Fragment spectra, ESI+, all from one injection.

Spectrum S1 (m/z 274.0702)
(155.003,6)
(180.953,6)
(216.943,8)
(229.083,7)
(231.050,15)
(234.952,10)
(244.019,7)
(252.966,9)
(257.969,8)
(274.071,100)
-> Composition C14H12NO5+; not identified further. A better scan would help confirm this. Retention 3.5 min.

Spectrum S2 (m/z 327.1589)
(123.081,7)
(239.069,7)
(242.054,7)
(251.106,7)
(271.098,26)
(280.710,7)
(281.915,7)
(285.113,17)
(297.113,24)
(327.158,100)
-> Likely formula C20H22O4 ([M+H]+, ion C20H23O4+). Retention 3.2 min.

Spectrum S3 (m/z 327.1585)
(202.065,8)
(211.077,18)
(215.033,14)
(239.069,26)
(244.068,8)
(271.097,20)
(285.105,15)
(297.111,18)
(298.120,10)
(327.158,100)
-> Composition C20H23O4+; not identified further. Retention 3.4 min.

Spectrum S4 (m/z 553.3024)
(146.065,12)
(188.143,29) "C13H18N+"
(232.151,15)
(233.160,17) "C9H21N4O3+"
(259.140,16) "C10H19N4O4+"
(282.115,14)
(383.196,22) "C22H27N2O4+ (C8H14N2O2 lost)"
(468.219,39)
(536.277,13) "C30H38N3O6+ (NH3 lost)"
(553.302,100) "C30H41N4O6+ precursor"
-> Composition C30H41N4O6+; not identified further. A better scan would help confirm this. Confidence 0.91. Retention 2.8 min.

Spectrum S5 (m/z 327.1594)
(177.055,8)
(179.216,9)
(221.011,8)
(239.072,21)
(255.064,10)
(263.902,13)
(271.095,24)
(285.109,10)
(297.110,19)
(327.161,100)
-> Composition C20H23O4+; not identified further. Retention 3.2 min.

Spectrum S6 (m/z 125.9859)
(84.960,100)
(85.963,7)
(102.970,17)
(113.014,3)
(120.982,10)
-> Likely calcium adduct ion: CaC3H4NO2+. Confidence 0.65. Retention 3.3 min.

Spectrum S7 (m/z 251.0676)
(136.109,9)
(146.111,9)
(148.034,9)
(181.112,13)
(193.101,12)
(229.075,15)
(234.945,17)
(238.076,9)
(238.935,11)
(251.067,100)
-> Composition C14H12NaO3+; not identified further. Another ion of the same compound would help confirm this. Retention 2.8 min.

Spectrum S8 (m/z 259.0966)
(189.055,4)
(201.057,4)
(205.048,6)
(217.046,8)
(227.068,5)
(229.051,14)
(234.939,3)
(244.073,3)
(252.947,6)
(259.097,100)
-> Likely formula C15H14O4 ([M+H]+, ion C15H15O4+). Retention 2.8 min.

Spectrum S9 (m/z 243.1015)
(173.059,16) "C11H9O2+ (C4H6O lost)"
(175.039,19) "C10H7O3+ (C5H8 lost)"
(189.053,100) "C11H9O3+ (C4H6 lost)"
(207.146,15)
(213.062,17)
(225.149,19)
(231.092,16)
(231.270,15)
(239.007,16)
(243.102,99) "C15H15O3+ precursor"
-> Ion formula probably C15H15O3+. Confidence 0.86. Retention 2.3 min.

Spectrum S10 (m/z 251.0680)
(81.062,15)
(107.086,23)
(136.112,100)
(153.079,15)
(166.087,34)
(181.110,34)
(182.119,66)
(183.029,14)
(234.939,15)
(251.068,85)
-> Composition C14H12NaO3+; not identified further. Another ion of the same compound would help confirm this. Retention 2.9 min.

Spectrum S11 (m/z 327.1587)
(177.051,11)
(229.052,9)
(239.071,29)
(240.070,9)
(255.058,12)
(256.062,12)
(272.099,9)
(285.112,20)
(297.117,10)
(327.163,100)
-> Precursor loses C3H6 to 285.112. Formula: undetermined. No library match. Retention 3.3 min.

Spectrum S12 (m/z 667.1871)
(127.036,13)
(147.040,20)
(153.020,20)
(167.069,13) "C9H11O3+"
(205.091,13)
(265.103,14)
(273.074,100) "C15H13O5+"
(274.076,14)
(355.111,13) "C27H15O+"
(401.166,16)
-> Likely 6''-O-Malonylnaringin, CC1OC(OC2C(Oc3cc(O)c4c(c3)OC(c3ccc(O)cc3)CC4=O)OC(COC(=O)CC(=O)O)C(O)C2O)C(O)C(O)C1O or a close isomer (C30H34O17, [M+H]+). Confidence 0.71. Retention 2.9 min.
Candidates for C30H34O17 [M+H]+, with the chance of each: 0.71 6''-O-Malonylnaringin, CC1OC(OC2C(Oc3cc(O)c4c(c3)OC(c3ccc(O)cc3)CC4=O)OC(COC(=O)CC(=O)O)C(O)C2O)C(O)C(O)C1O; 0.29 other

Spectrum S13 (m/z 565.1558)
(119.050,15) "C8H7O+"
(147.045,21) "C9H7O2+"
(175.041,53)
(177.053,17) "C10H9O3+"
(207.065,94) "C11H11O4+"
(313.073,55) "C17H13O6+"
(337.103,100)
(385.125,21) "C21H21O7+ (C5H8O7 lost)"
(433.109,29) "C21H21O10+ (C5H8O4 lost)"
(565.158,64) "C26H29O14+ precursor"
-> Ion formula probably C26H29O14+. Confidence 0.59. Retention 2.3 min.

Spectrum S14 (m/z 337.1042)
(145.026,9) "C7H6NaO2+ (C11H12O3 lost)"
(177.054,48) "C10H9O3+ (C8H9NaO2 lost)"
(194.056,7)
(236.033,6)
(294.910,7)
(304.100,6)
(312.923,12)
(313.922,6)
(321.103,9)
(337.106,100) "C18H18NaO5+ precursor"
-> Ion formula probably C18H18NaO5+. Confidence 0.58. Retention 2.5 min.
Candidates for C18H18O5 [M+Na]+, with the chance of each: 0.10 COc1cc(C=CC(=O)OCCOc2ccccc2)ccc1O; 0.90 other

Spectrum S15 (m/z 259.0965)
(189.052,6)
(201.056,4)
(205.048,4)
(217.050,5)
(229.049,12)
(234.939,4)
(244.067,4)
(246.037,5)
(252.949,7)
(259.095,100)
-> Composition C15H15O4+; not identified further. Retention 2.4 min.

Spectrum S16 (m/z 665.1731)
(147.046,3)
(177.056,3)
(207.062,3)
(271.060,100) "C15H11O5+"
(272.061,8)
(273.084,4)
(325.108,3)
(337.102,7)
(340.139,2)
(665.167,32) "C30H33O17+ precursor"
-> Ion formula probably C30H33O17+. Confidence 0.57. Retention 3.2 min.
Candidates, with the chance of each: 0.08 COC(=O)CC(=O)OCC1OC(Oc2cc3c(O)cc(O)cc3[o+]c2-c2ccc(O)cc2)C(OC2OCC(O)C(O)C2O)C(O)C1O as [M]+; 0.06 Apigenin 7-(6''-malonylneohesperidoside), CC1OC(OC2C(Oc3cc(O)c4c(=O)cc(-c5ccc(O)cc5)oc4c3)OC(COC(=O)CC(=O)O)C(O)C2O)C(O)C(O)C1O as [M+H]+; 0.86 other

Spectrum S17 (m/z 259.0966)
(189.057,4)
(201.055,2) "C12H9O3+ (C3H6O lost)"
(205.053,6)
(217.051,5) "C12H9O4+ (C3H6 lost)"
(227.071,5) "C14H11O3+ (CH4O lost)"
(229.050,15) "C13H9O4+ (C2H6 lost)"
(230.054,3)
(234.947,3)
(244.070,3)
(259.097,100) "C15H15O4+ precursor"
-> Composition C15H15O4+; not identified further. A better scan would help confirm this. Confidence 0.97. Retention 2.8 min.

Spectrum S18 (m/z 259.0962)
(161.063,2)
(189.057,4)
(205.051,7) "C11H9O4+ (C4H6 lost)"
(217.051,4) "C12H9O4+ (C3H6 lost)"
(227.072,3) "C14H11O3+ (CH4O lost)"
(229.047,12) "C13H9O4+ (C2H6 lost)"
(234.944,2)
(244.074,2)
(252.949,3)
(259.097,100) "C15H15O4+ precursor"
-> Likely formula C15H14O4 ([M+H]+, ion C15H15O4+). Confidence 0.81. Retention 3.4 min.
Candidates for C15H14O4 [M+H]+, with the chance of each: 0.10 5-Methoxyseselin, COc1cc2c(c3oc(=O)ccc13)C=CC(C)(C)O2; 0.06 Alloxanthoxyletin, COc1cc2oc(=O)ccc2c2c1C=CC(C)(C)O2; 0.84 other

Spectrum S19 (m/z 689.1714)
(153.015,9) "C5H6NaO4+"
(207.062,11) "C9H12NaO4+"
(273.074,14)
(373.114,8) "C16H21O10+"
(409.046,11)
(417.105,12) "C17H21O12+"
(543.110,23) "C24H24NaO13+ (C6H10O4 lost)"
(545.117,7)
(687.312,10)
(689.169,100) "C30H34NaO17+ precursor"
-> Ion formula probably C30H34NaO17+. Confidence 0.58. Retention 3.0 min.

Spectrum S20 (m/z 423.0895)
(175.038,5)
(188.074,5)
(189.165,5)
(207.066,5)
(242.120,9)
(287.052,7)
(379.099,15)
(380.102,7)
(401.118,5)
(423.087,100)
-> Ion formula probably C17H20NaO11+. Retention 2.5 min.

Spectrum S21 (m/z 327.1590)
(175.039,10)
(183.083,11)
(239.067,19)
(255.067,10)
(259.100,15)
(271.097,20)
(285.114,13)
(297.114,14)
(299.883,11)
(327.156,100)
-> Composition C20H23O4+; not identified further. Retention 3.3 min.

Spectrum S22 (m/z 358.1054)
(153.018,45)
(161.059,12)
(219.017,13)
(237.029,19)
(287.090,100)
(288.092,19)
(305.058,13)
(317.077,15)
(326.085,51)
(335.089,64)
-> Reads as metal adduct ion. Confidence 0.55. Retention 3.5 min.

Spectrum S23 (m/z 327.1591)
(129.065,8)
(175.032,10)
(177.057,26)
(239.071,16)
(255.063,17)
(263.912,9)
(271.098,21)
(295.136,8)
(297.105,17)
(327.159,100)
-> Likely formula C20H22O4 ([M+H]+, ion C20H23O4+). Retention 3.2 min.

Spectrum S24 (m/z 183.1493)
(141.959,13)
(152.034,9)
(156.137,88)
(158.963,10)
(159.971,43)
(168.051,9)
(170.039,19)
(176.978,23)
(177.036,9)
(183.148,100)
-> Composition C10H19N2O+; not identified further. A better scan would help confirm this. Retention 2.9 min.

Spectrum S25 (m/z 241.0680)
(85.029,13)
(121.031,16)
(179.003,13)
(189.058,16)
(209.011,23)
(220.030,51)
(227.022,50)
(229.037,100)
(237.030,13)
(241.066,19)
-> Ion formula probably C9H14NaO6+. A better scan would help confirm this. Much of the strong signal is not assigned to this ion. Retention 2.5 min.

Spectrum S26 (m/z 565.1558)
(283.060,36) "C16H11O5+"
(284.069,17)
(313.070,100) "C17H13O6+"
(337.070,28) "C19H13O6+"
(367.083,16) "C20H15O7+ (C6H14O7 lost)"
(379.082,17)
(397.089,19) "C21H17O8+ (C5H12O6 lost)"
(415.100,32) "C21H19O9+ (C5H10O5 lost)"
(433.113,83) "C21H21O10+ (C5H8O4 lost)"
(565.153,92) "C26H29O14+ precursor"
-> Tentatively O=c1cc(-c2ccc(O)cc2)oc2c(C3OC(CO)C(O)C(O)C3OC3OC(CO)C(O)C3O)c(O)cc(O)c12 or a related isomer (C26H28O14, [M+H]+). Confidence 0.52. Retention 2.3 min.
Candidates for C26H28O14 [M+H]+, with the chance of each: 0.10 Isovitexin 2''-O-arabinoside, O=c1cc(-c2ccc(O)cc2)oc2cc(O)c(C3OC(CO)C(O)C(O)C3OC3OCC(O)C(O)C3O)c(O)c12; 0.06 O=c1cc(-c2ccc(O)cc2)oc2c(C3OC(CO)C(O)C(O)C3OC3OCC(O)C(O)C3O)c(O)cc(O)c12; 0.04 O=c1cc(-c2ccc(O)cc2)oc2c(C3OC(CO)C(O)C(O)C3OC3OC(CO)C(O)C3O)c(O)cc(O)c12; 0.80 other

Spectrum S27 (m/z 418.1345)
(85.027,38) "C4H5O2+"
(97.027,42)
(105.018,38) "C3H5O4+"
(121.028,18) "C7H5O2+"
(127.039,60) "C6H7O3+"
(145.049,100) "C6H9O4+"
(153.053,63)
(159.029,21) "C6H7O5+"
(231.047,18)
(249.064,29)
-> Ion formula probably C17H24NO11+. Confidence 0.70. Retention 2.5 min.

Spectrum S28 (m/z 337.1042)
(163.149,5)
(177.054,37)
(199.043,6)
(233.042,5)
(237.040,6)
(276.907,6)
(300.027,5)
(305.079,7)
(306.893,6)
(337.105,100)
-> Ion formula probably C18H18NaO5+. Retention 2.8 min.

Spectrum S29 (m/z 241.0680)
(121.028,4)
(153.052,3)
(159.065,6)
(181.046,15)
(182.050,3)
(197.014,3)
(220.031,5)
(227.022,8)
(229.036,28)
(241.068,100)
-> Composition C9H14NaO6+; not identified further. Retention 2.4 min.

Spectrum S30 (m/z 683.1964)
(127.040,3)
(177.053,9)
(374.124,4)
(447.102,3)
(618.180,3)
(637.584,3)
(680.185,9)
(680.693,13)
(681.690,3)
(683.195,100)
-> Ion formula probably C32H36NaO15+. A better scan would help confirm this. Retention 2.6 min.

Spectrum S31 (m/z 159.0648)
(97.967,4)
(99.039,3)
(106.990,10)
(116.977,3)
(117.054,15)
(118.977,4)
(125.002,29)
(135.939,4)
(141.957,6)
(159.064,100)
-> Ion formula probably C7H11O4+. Retention 2.4 min.

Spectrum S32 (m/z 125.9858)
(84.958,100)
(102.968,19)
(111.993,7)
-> Likely calcium adduct ion: CaC3H4NO2+. Confidence 0.85. Retention 3.1 min.

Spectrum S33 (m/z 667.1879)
(147.046,9)
(147.067,33)
(153.017,20) "C7H5O4+"
(271.061,85) "C15H11O5+"
(272.064,8)
(273.075,100) "C15H13O5+"
(274.072,13)
(317.065,9) "C16H13O7+"
(355.118,21) "C20H19O6+"
(665.165,16)
-> Ion formula probably C30H35O17+. Confidence 0.84. Retention 3.0 min.
Candidates for C30H34O17 [M+H]+, with the chance of each: 0.16 6''-O-Malonylnaringin, CC1OC(OC2C(Oc3cc(O)c4c(c3)OC(c3ccc(O)cc3)CC4=O)OC(COC(=O)CC(=O)O)C(O)C2O)C(O)C(O)C1O; 0.84 other

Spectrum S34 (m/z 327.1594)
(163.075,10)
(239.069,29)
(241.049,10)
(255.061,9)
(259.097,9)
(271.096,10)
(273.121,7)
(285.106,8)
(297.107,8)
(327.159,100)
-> Ion formula probably C20H23O4+. Retention 3.3 min.

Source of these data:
Organism: Citrus sinensis
Acquired on: maXis 4G
Preparation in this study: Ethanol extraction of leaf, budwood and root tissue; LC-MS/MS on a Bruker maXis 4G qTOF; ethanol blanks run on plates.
Strain: Ruby Red scion
Health: Sick
Setting: orchard grove
Genotype: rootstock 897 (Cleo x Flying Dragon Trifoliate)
Disease rating: 4.5
Material: Budwood
Extract: ethanol
Project: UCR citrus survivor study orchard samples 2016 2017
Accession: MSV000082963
